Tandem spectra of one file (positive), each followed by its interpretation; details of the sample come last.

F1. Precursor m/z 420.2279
strong (>30%): 166.0855 [C9H12NO2+] 295.1445 [C18H19N2O2+]
medium (5-30%): 130.0647 [C9H8N+] 180.1018 [C10H14NO2+] 235.1236 [C16H15N2+] 291.1718 [C19H21N3+•] 296.1469 303.1707 [C17H23N2O3+]
weak (<5%): 236.1366 295.0966
Ion formula probably C25H30N3O3+. tR 261 s.

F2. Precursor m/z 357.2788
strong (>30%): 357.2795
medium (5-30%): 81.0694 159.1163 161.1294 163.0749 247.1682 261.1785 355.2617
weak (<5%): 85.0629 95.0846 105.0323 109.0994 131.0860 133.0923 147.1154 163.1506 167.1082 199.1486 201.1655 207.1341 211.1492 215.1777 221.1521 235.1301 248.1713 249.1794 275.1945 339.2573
Ion formula C24H37O2+; adduct and structure open. tR 254 s.

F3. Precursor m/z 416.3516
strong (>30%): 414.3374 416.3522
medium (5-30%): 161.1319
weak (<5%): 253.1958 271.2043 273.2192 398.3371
Ion formula probably C27H46NO2+. tR 259 s.

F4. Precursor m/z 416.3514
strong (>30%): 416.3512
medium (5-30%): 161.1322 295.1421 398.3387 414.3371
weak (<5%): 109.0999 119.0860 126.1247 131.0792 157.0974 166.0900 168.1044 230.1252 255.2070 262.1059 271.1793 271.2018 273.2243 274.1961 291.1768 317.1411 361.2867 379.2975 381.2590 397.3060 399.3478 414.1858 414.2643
Ion formula C27H46NO2+; adduct and structure open. tR 259 s.

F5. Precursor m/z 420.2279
strong (>30%): 295.1438 [C18H19N2O2+]
medium (5-30%): 130.0639 [C9H8N+] 166.0852 [C9H12NO2+] 180.1016 [C10H14NO2+] 235.1198 280.1217 291.1706 [C16H23N2O3+] 296.1466 303.1673
Ion formula probably C25H30N3O3+. tR 262 s.

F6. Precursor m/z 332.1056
strong (>30%): 149.0587 [C9H9O2+] 332.1051 [precursor]
medium (5-30%): 105.0322 140.0112 [C3H7ClNO3+] 177.0305 [C7H10ClO3+]
Likely formula C18H18ClNO3 ([M+H]+, ion C18H19ClNO3+). A better scan would help confirm this. tR 261 s.

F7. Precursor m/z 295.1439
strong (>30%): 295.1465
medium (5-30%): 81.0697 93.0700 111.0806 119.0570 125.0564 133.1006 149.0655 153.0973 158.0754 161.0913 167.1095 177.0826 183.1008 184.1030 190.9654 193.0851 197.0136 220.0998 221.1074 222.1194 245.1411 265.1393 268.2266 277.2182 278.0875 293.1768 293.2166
Low-mass fragments fit 161.0913 C6H13N2O3+, 133.1006 C10H13+, 111.0806 C7H11O+, 93.0700 C7H9+, 81.0697 C6H9+. tR 263 s.

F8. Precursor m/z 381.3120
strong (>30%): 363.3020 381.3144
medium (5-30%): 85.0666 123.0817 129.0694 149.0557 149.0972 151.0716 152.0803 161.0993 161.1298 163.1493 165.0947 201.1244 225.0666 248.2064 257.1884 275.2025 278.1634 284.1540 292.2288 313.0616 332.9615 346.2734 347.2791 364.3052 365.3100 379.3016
Candidate ion formulas, none certain: C22H41N2O3+, score 0.56. The first would be C22H40N2O3 as [M+H]+. Assuming C22H41N2O3+: fragment formulas: 363.3020 C22H39N2O2+, 346.2734 C22H36NO2+, 129.0694 C10H9+. Neutral losses: H2O to 363.3020. tR 265 s.

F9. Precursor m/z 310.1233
strong (>30%): 100.0203 116.0155 [C4H6NOS+] 118.0311 [C4H8NOS+] 166.9555 [C3H4O4PS+]
medium (5-30%): 184.9668 197.9981 [C4H9NO4PS+] 223.0179 [C7H12O4PS+] 254.0592 279.0792 310.1233 [precursor]
weak (<5%): 293.2113
Likely formula C12H24NO4PS ([M+H]+, ion C12H25NO4PS+). tR 260 s.

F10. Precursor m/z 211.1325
strong (>30%): 105.0311 149.0592 [C9H9O2+]
medium (5-30%): 95.0472 99.0425 150.0605 193.1188 211.1335 [precursor]
weak (<5%): 79.0478 133.0977 148.1203 175.1432
Likely formula C12H18O3 ([M+H]+, ion C12H19O3+). A better scan would help confirm this. tR 259 s.

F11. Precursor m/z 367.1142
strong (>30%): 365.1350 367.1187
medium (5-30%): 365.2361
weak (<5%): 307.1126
Ion formula probably C19H20NaO6+. A better scan would help confirm this. Some main peaks are unassigned, so the spectrum may be mixed. tR 260 s.

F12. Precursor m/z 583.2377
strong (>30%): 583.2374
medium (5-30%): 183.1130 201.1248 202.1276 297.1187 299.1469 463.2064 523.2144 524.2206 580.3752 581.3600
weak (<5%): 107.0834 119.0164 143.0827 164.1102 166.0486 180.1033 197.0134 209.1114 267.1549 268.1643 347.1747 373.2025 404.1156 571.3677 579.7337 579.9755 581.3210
Ion formula probably C26H40NaO13+. A better scan would help confirm this. tR 264 s.

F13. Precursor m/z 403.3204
strong (>30%): 385.3105 [C26H41O2+] 403.3195 [precursor]
medium (5-30%): 121.0951 129.0925 149.0238 [C8H5O3+] 149.0587 [C9H9O2+] 161.1348 171.1152 172.1186 183.1144 199.1469 [C15H19+] 213.1591 241.1929 257.1940 291.2284 323.2644 349.2900 [C26H37+] 386.3141 401.3620
weak (<5%): 95.0857 [C7H11+] 119.0838 125.0928 135.1158 [C10H15+] 145.0988 240.1918 367.3175 383.2867 387.3229
Ion formula C26H43O3+; adduct and structure open. A better scan would help confirm this. tR 265 s.

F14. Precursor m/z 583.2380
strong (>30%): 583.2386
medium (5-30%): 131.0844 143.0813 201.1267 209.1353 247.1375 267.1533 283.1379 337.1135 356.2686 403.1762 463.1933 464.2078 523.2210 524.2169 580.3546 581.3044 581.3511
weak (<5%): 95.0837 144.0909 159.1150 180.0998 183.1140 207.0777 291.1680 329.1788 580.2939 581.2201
Ion formula probably C26H40NaO13+. A better scan would help confirm this. tR 262 s.

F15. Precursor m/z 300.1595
strong (>30%): 112.0746 [C6H10NO+] 169.0638 [C12H9O+] 215.0707 [C13H11O3+] 300.1587 [precursor]
medium (5-30%): 83.0819 113.0705 119.0898 131.0503 141.0686 142.0725 149.0633 163.1508 164.1049 187.0744 [C12H11O2+] 197.0577 215.0001 216.0773 [C13H12O3+•] 237.1815 281.1192 298.2668
weak (<5%): 105.0461 110.1072 131.0828 138.0934 170.0611 170.1541 225.0961 244.1052
Ion formula probably C18H22NO3+. tR 263 s.
Chance of each structure for C18H21NO3 [M+H]+: 19% CC(C=CC(=O)N1CCCCC1)=Cc1ccc2c(c1)OCO2; 10% O=C(CC=CC=Cc1ccc2c(c1)OCO2)N1CCCCC1; 3% O=C(C=CC=CC=Cc1ccc(O)c(O)c1)N1CCCCC1; 68% none of these

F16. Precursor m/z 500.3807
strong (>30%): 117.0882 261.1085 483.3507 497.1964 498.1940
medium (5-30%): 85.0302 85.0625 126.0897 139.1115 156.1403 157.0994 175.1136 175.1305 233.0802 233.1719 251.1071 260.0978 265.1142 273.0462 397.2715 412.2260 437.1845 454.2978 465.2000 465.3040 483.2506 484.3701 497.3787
Ion formula probably C24H54NO9+. A better scan would help confirm this. Some main peaks are unassigned, so the spectrum may be mixed. tR 255 s.

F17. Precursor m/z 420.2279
strong (>30%): 130.0647 [C9H8N+] 295.1430 [C18H19N2O2+]
medium (5-30%): 166.0853 [C9H12NO2+] 235.1215 [C16H15N2+] 255.1511 280.1216 291.1689 [C16H23N2O3+] 296.1459 303.1689 [C17H23N2O3+]
weak (<5%): 167.0875
Ion formula probably C25H30N3O3+. tR 261 s.

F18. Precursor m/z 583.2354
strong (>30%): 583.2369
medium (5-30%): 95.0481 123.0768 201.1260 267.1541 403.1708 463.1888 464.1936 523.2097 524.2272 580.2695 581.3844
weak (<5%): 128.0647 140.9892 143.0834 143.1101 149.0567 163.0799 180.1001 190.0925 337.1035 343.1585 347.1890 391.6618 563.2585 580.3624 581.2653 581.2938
Ion formula C26H40NaO13+; adduct and structure open. A better scan would help confirm this. tR 262 s.

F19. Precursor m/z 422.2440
strong (>30%): 130.0641 [C9H8N+] 293.1838
medium (5-30%): 131.0686 168.1010 [C9H14NO2+] 180.1013 [C10H14NO2+] 181.1037 294.1893 385.3098 403.3214
weak (<5%): 129.0882 169.1024 295.1449 [C18H19N2O2+] 386.3123
Likely formula C25H31N3O3 ([M+H]+, ion C25H32N3O3+). A better scan would help confirm this. tR 266 s.

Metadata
Species: Homo sapiens
Instrument: maXis
Material: feces
Study: Danone fermentation study
Tags: fecal, fermentation, fermented foods
Accession: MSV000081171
